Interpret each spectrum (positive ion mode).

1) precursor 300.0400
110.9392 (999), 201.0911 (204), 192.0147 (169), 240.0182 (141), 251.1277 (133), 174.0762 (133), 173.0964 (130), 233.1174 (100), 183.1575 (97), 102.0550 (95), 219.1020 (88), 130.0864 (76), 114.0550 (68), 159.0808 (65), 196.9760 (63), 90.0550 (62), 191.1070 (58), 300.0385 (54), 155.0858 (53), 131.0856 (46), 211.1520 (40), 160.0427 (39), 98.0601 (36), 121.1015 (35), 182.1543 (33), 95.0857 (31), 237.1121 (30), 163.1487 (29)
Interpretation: Precursor loses C2H4O2 to 240.0182. Low-mass fragments fit 130.0864 C6H12NO2+, 114.0550 C5H8NO2+, 102.0550 C4H8NO2+, 90.0550 C3H8NO2+. No formula scored well. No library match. It comes off at 8.6 min.

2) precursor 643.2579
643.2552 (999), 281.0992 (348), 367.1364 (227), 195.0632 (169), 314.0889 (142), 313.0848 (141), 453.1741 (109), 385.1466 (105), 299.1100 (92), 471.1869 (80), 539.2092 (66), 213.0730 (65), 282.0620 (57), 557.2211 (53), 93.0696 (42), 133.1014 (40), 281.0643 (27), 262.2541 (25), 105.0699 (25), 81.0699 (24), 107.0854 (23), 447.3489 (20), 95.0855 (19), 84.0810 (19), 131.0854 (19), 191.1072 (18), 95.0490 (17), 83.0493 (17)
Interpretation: [M+Na]+ of C28H44O15; best candidate, uncertain: CC(O)CC(=O)OC(C)CC(=O)OC(C)CC(=O)OC(C)CC(=O)OC(C)CC(=O)OC(C)CC(=O)OC(C)CC(=O)O. Likely class: Carboxylic acids and derivatives. It comes off at 8.8 min.
Peaks:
- m/z 81.0699 C6H9+
- m/z 83.0493 C5H7O+
- m/z 93.0696 C7H9+
- m/z 95.0490 C6H7O+
- m/z 95.0855 C7H11+
- m/z 105.0699 C8H9+
- m/z 107.0854 C8H11+
- m/z 131.0854 C10H11+
- m/z 133.1014 C10H13+
- m/z 191.1072 C12H15O2+
- m/z 195.0632 C8H12NaO4+
- m/z 213.0730 C8H14NaO5+
- m/z 281.0643 C11H14NaO7+
- m/z 281.0992 C12H18NaO6+
- m/z 299.1100 C12H20NaO7+
- m/z 367.1364 C16H24NaO8+
- m/z 385.1466 C16H26NaO9+
- m/z 471.1869 C22H31O11+
- m/z 539.2092 C24H36NaO12+
- m/z 643.2552 C28H44NaO15+ (precursor)
Structure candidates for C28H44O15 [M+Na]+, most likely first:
- CC(O)CC(=O)OC(C)CC(=O)OC(C)CC(=O)OC(C)CC(=O)OC(C)CC(=O)OC(C)CC(=O)OC(C)CC(=O)O, p=0.51
- not listed, p=0.49

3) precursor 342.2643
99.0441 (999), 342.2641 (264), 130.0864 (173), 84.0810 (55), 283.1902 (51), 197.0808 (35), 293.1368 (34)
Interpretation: Ion C19H36NO4+, likely [M]+ of C19H36NO4; structure open. It comes off at 8.8 min.
Peaks:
- m/z 84.0810 C5H10N+
- m/z 99.0441 C5H7O2+
- m/z 130.0864 C6H12NO2+
- m/z 283.1902 C16H27O4+
- m/z 342.2641 C19H36NO4+ (precursor)
Structure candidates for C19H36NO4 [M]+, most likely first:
- C=CCCCCCCCCC(=O)OC(CC[N+](C)(C)C)CC(=O)O (in silico), p=0.16
- not listed, p=0.84

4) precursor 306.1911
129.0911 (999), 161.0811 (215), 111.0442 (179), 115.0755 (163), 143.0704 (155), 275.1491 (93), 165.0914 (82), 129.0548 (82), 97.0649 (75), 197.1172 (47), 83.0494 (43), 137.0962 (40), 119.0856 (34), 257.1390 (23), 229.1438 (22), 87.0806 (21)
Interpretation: Tentatively 6-O-(6-methoxy-6-oxohexyl) 1-O-methyl hexanedioate, COC(=O)CCCCCOC(=O)CCCCC(=O)OC or a related isomer (C14H24O6, [M+NH4]+). It comes off at 9.0 min.
Peaks:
- m/z 83.0494 C5H7O+
- m/z 97.0649 C6H9O+
- m/z 111.0442 C6H7O2+
- m/z 115.0755 C6H11O2+
- m/z 129.0548 C6H9O3+
- m/z 129.0911 C7H13O2+
- m/z 143.0704 C7H11O3+
- m/z 161.0811 C7H13O4+
- m/z 165.0914 C10H13O2+
- m/z 197.1172 C11H17O3+
- m/z 275.1491 C13H23O6+
Structure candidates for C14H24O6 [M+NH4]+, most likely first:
- 6-O-(6-methoxy-6-oxohexyl) 1-O-methyl hexanedioate, COC(=O)CCCCCOC(=O)CCCCC(=O)OC, p=0.27
- not listed, p=0.73

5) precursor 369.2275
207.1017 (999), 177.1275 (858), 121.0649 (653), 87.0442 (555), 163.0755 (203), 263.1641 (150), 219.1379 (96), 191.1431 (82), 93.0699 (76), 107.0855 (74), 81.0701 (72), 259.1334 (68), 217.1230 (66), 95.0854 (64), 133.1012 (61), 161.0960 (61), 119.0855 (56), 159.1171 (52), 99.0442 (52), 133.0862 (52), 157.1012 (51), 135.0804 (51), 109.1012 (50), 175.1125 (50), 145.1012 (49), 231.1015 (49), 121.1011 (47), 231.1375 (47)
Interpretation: [M+H]+ of C20H32O6; best candidate, uncertain: Cc1cc(CCC(=O)OCCOCCOCCO)cc(C(C)(C)C)c1O. It comes off at 8.8 min.
Peaks:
- m/z 81.0701 C6H9+
- m/z 87.0442 C4H7O2+
- m/z 93.0699 C7H9+
- m/z 95.0854 C7H11+
- m/z 99.0442 C5H7O2+
- m/z 107.0855 C8H11+
- m/z 109.1012 C8H13+
- m/z 119.0855 C9H11+
- m/z 121.0649 C8H9O+
- m/z 121.1011 C9H13+
- m/z 133.0862 C6H13O3+
- m/z 133.1012 C10H13+
- m/z 135.0804 C9H11O+
- m/z 145.1012 C11H13+
- m/z 157.1012 C12H13+
- m/z 159.1171 C12H15+
- m/z 161.0960 C11H13O+
- m/z 163.0755 C10H11O2+
- m/z 175.1125 C12H15O+
- m/z 177.1275 C12H17O+
- m/z 191.1431 C13H19O+
- m/z 207.1017 C12H15O3+
- m/z 219.1379 C14H19O2+
- m/z 263.1641 C16H23O3+
Structure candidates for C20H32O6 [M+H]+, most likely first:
- Cc1cc(CCC(=O)OCCOCCOCCO)cc(C(C)(C)C)c1O, p=0.69
- not listed, p=0.31

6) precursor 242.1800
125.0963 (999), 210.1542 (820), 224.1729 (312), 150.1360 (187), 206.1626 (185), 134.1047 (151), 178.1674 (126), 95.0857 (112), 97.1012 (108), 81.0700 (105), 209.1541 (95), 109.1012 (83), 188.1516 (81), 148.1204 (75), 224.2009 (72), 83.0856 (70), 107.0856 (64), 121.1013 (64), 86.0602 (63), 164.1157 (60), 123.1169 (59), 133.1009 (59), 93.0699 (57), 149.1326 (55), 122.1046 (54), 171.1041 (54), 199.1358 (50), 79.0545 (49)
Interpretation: Precursor loses CH4O to 210.1542. No formula scored well. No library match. It comes off at 8.8 min.

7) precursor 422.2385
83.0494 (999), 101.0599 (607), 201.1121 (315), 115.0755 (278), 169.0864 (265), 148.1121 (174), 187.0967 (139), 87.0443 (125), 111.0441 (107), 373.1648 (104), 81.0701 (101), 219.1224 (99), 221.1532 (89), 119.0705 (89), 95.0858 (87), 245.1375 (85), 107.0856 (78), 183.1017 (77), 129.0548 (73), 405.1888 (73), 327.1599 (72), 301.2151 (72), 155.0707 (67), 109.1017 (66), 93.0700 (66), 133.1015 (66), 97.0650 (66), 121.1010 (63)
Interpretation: Tentative composition C19H36NO9+. It comes off at 9.0 min.
Peaks:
- m/z 81.0701 C6H9+
- m/z 83.0494 C5H7O+
- m/z 87.0443 C4H7O2+
- m/z 93.0700 C7H9+
- m/z 95.0858 C7H11+
- m/z 97.0650 C6H9O+
- m/z 101.0599 C5H9O2+
- m/z 107.0856 C8H11+
- m/z 109.1017 C8H13+
- m/z 111.0441 C6H7O2+
- m/z 115.0755 C6H11O2+
- m/z 119.0705 C5H11O3+
- m/z 121.1010 C9H13+
- m/z 129.0548 C6H9O3+
- m/z 133.1015 C10H13+
- m/z 155.0707 C8H11O3+
- m/z 169.0864 C9H13O3+
- m/z 183.1017 C10H15O3+
- m/z 187.0967 C9H15O4+
- m/z 201.1121 C10H17O4+
- m/z 219.1224 C10H19O5+
- m/z 221.1532 C14H21O2+
- m/z 245.1375 C12H21O5+

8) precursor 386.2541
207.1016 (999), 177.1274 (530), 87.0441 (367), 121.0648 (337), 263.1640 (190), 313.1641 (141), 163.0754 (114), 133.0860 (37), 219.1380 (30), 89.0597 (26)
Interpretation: Likely Cc1cc(CCC(=O)OCCOCCOCCO)cc(C(C)(C)C)c1O (C20H32O6, [M+NH4]+). It comes off at 8.8 min.
Peaks:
- m/z 87.0441 C4H7O2+
- m/z 121.0648 C8H9O+
- m/z 163.0754 C10H11O2+
- m/z 177.1274 C12H17O+ (*Cc1cc(C)c(O)c(C(C)(C)C)c1)
- m/z 207.1016 C12H15O3+
- m/z 313.1641 C16H25O6+ (*c1cc(CCC(=O)OCCOCCOCCO)cc(C)c1O)
Structure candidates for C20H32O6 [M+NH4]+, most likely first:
- Cc1cc(CCC(=O)OCCOCCOCCO)cc(C(C)(C)C)c1O, p=0.80
- not listed, p=0.20

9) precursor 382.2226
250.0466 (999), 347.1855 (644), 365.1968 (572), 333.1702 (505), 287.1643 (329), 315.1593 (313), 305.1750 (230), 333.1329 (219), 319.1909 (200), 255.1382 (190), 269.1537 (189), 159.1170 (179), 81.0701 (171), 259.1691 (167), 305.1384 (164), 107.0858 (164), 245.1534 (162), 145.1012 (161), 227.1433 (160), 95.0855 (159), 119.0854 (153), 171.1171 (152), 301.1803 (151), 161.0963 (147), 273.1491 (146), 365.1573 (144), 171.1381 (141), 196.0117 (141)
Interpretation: Ion C20H32NO6+, likely [M+NH4]+ of C20H28O6; structure open. It comes off at 8.9 min.
Peaks:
- m/z 81.0701 C6H9+
- m/z 95.0855 C7H11+
- m/z 107.0858 C8H11+
- m/z 119.0854 C9H11+
- m/z 145.1012 C11H13+
- m/z 159.1170 C12H15+
- m/z 161.0963 C11H13O+
- m/z 171.1171 C13H15+
- m/z 171.1381 C10H19O2+
- m/z 245.1534 C16H21O2+
- m/z 255.1382 C17H19O2+
- m/z 259.1691 C17H23O2+
- m/z 269.1537 C18H21O2+
- m/z 273.1491 C17H21O3+
- m/z 287.1643 C18H23O3+
- m/z 301.1803 C19H25O3+
- m/z 305.1384 C17H21O5+
- m/z 305.1750 C18H25O4+
- m/z 315.1593 C19H23O4+
- m/z 319.1909 C19H27O4+
- m/z 333.1702 C19H25O5+
- m/z 347.1855 C20H27O5+
- m/z 365.1968 C20H29O6+

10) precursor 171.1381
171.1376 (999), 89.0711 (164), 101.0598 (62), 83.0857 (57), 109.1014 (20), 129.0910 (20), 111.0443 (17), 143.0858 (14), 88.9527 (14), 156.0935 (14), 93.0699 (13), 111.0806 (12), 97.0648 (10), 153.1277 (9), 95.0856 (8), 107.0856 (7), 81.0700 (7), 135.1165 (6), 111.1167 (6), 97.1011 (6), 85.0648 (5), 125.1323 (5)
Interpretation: Ion C10H19O2+, likely [M+H]+ of C10H18O2; structure open. It comes off at 8.7 min.

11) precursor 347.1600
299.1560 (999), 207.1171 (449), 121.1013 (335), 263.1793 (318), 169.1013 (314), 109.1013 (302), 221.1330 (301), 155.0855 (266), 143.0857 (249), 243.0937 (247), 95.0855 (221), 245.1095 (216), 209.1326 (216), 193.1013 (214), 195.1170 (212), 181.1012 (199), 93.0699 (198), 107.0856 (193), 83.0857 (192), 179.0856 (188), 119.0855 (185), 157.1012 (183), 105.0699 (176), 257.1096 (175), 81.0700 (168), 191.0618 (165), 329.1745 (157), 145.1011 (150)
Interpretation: Precursor loses CH4S to 299.1560. Low-mass fragments fit 169.1013 C13H13+, 157.1012 C12H13+, 155.0855 C12H11+, 145.1011 C11H13+, 143.0857 C11H11+, 121.1013 C9H13+, 119.0855 C9H11+, 109.1013 C8H13+, 107.0856 C8H11+, 105.0699 C8H9+, 95.0855 C7H11+, 93.0699 C7H9+, 83.0857 C6H11+, 81.0700 C6H9+. Formula candidates: C21H28ClS+, score 0.09. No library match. It comes off at 8.8 min.

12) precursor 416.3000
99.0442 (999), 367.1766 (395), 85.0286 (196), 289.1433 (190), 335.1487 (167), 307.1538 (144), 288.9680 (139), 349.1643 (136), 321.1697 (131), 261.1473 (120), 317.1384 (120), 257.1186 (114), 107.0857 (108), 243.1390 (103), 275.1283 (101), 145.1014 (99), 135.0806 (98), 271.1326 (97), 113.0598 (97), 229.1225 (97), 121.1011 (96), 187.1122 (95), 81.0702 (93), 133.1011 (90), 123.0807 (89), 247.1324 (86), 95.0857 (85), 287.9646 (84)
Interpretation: Tentative composition C22H42NO6+. A better scan would help confirm this. Some main peaks are unassigned, so the spectrum may be mixed. It comes off at 8.8 min.

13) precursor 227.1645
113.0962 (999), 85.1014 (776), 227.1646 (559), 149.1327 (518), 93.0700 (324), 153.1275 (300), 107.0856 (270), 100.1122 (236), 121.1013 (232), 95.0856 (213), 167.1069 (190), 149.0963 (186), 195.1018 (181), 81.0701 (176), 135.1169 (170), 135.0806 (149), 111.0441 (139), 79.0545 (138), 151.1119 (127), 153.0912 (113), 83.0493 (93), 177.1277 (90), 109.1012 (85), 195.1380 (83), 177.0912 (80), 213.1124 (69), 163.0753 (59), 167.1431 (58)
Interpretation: Ion C13H23O3+, likely [M+H]+ of C13H22O3; structure open. It comes off at 8.8 min.
Peaks:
- m/z 79.0545 C6H7+
- m/z 81.0701 C6H9+
- m/z 83.0493 C5H7O+
- m/z 85.1014 C6H13+
- m/z 93.0700 C7H9+
- m/z 95.0856 C7H11+
- m/z 107.0856 C8H11+
- m/z 109.1012 C8H13+
- m/z 111.0441 C6H7O2+
- m/z 113.0962 C7H13O+
- m/z 121.1013 C9H13+
- m/z 135.1169 C10H15+
- m/z 149.0963 C10H13O+
- m/z 149.1327 C11H17+
- m/z 151.1119 C10H15O+
- m/z 153.0912 C9H13O2+
- m/z 153.1275 C10H17O+
- m/z 167.1069 C10H15O2+
- m/z 167.1431 C11H19O+
- m/z 177.1277 C12H17O+
- m/z 195.1380 C12H19O2+
- m/z 227.1646 C13H23O3+ (precursor)

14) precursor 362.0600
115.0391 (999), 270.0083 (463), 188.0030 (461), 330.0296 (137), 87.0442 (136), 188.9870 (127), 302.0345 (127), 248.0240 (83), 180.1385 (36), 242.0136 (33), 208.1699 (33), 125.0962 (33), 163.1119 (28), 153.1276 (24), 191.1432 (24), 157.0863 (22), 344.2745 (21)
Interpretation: Low-mass fragments fit 115.0391 C5H7O3+, 87.0442 C4H7O2+. Formula candidates: C13H11F3N3O6+, score 0.32. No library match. It comes off at 8.8 min.

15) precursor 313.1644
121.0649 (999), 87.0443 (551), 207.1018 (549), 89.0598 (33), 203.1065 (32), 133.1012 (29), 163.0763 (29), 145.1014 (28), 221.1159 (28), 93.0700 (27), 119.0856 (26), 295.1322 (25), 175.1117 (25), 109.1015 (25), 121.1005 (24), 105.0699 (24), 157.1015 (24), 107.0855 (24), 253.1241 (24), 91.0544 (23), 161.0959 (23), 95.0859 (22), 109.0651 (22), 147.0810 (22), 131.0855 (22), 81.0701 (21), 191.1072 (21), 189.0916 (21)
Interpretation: Ion C16H25O6+, likely [M+H]+ of C16H24O6; structure open. It comes off at 8.8 min.
Peaks:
- m/z 87.0443 C4H7O2+
- m/z 121.0649 C8H9O+
- m/z 207.1018 C12H15O3+
Structure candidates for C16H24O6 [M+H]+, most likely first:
- COc1ccc(CCC(=O)OCCOCCOCCO)cc1 (in silico), p=0.16
- not listed, p=0.84

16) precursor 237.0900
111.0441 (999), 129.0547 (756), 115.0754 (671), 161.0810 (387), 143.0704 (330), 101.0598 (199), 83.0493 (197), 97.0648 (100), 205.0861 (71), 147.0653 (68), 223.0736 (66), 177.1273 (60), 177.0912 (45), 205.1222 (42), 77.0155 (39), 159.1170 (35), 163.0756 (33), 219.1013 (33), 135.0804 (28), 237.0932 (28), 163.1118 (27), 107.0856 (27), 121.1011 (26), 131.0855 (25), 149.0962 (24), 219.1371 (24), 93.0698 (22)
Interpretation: Tentative composition C10H18ClO4+. It comes off at 8.7 min.
Peaks:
- m/z 83.0493 C5H7O+
- m/z 97.0648 C6H9O+
- m/z 101.0598 C5H9O2+
- m/z 111.0441 C6H7O2+
- m/z 115.0754 C6H11O2+
- m/z 129.0547 C6H9O3+
- m/z 143.0704 C7H11O3+
- m/z 147.0653 C6H11O4+
- m/z 161.0810 C7H13O4+
- m/z 223.0736 C9H16ClO4+

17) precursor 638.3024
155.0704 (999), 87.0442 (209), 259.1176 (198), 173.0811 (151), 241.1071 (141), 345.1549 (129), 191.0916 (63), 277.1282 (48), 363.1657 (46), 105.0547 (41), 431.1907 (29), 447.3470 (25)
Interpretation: Likely CC(O)CC(=O)OC(C)CC(=O)OC(C)CC(=O)OC(C)CC(=O)OC(C)CC(=O)OC(C)CC(=O)OC(C)CC(=O)O (C28H44O15, [M+NH4]+). It comes off at 8.8 min.
Peaks:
- m/z 87.0442 C4H7O2+
- m/z 105.0547 C4H9O3+
- m/z 155.0704 C8H11O3+
- m/z 173.0811 C8H13O4+
- m/z 191.0916 C8H15O5+
- m/z 241.1071 C12H17O5+
- m/z 259.1176 C12H19O6+
- m/z 277.1282 C12H21O7+
- m/z 345.1549 C16H25O8+
- m/z 363.1657 C16H27O9+
Structure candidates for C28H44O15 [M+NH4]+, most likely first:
- CC(O)CC(=O)OC(C)CC(=O)OC(C)CC(=O)OC(C)CC(=O)OC(C)CC(=O)OC(C)CC(=O)OC(C)CC(=O)O, p=0.75
- not listed, p=0.25

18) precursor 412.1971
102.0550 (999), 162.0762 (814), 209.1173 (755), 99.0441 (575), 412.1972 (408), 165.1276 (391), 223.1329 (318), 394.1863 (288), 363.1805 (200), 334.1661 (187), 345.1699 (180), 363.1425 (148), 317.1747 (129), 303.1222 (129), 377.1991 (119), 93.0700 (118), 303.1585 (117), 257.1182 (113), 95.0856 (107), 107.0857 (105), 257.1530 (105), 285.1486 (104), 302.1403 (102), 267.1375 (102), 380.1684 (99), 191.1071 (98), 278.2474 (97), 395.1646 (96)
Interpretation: Tentative composition C20H30NO8+. This spectrum alone may not be enough to confirm it. It comes off at 8.7 min.
Peaks:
- m/z 93.0700 C7H9+
- m/z 95.0856 C7H11+
- m/z 99.0441 C5H7O2+
- m/z 107.0857 C8H11+
- m/z 162.0762 C6H12NO4+
- m/z 165.1276 C11H17O+
- m/z 191.1071 C12H15O2+
- m/z 209.1173 C12H17O3+
- m/z 223.1329 C13H19O3+
- m/z 257.1530 C17H21O2+
- m/z 267.1375 C18H19O2+
- m/z 285.1486 C18H21O3+
- m/z 303.1222 C17H19O5+
- m/z 303.1585 C18H23O4+
- m/z 317.1747 C19H25O4+
- m/z 334.1661 C18H24NO5+
- m/z 394.1863 C20H28NO7+
- m/z 412.1972 C20H30NO8+ (precursor)

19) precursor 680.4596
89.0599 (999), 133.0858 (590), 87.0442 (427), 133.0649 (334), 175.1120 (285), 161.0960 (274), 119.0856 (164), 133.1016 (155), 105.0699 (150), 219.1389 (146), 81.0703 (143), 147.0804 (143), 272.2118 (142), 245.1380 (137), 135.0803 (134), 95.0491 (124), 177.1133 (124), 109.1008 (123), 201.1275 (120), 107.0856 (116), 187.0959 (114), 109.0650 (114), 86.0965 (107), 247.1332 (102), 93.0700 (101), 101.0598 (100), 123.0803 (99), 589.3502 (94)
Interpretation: Low-mass fragments fit 135.0803 C9H11O+, 133.1016 C10H13+, 133.0858 C6H13O3+, 123.0803 C8H11O+, 119.0856 C9H11+, 109.1008 C8H13+, 109.0650 C7H9O+, 107.0856 C8H11+, 105.0699 C8H9+, 101.0598 C5H9O2+, 95.0491 C6H7O+, 93.0700 C7H9+, 89.0599 C4H9O2+, 87.0442 C4H7O2+, 86.0965 C5H12N+, 81.0703 C6H9+. Possible markers: 133.0858 (polyethylene glycol unit), 89.0599 (polyethylene glycol unit). No formula scored well. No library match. It comes off at 9.0 min.

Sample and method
Source given for the study: environmental samples
Instrument: Q Exactive
Preparation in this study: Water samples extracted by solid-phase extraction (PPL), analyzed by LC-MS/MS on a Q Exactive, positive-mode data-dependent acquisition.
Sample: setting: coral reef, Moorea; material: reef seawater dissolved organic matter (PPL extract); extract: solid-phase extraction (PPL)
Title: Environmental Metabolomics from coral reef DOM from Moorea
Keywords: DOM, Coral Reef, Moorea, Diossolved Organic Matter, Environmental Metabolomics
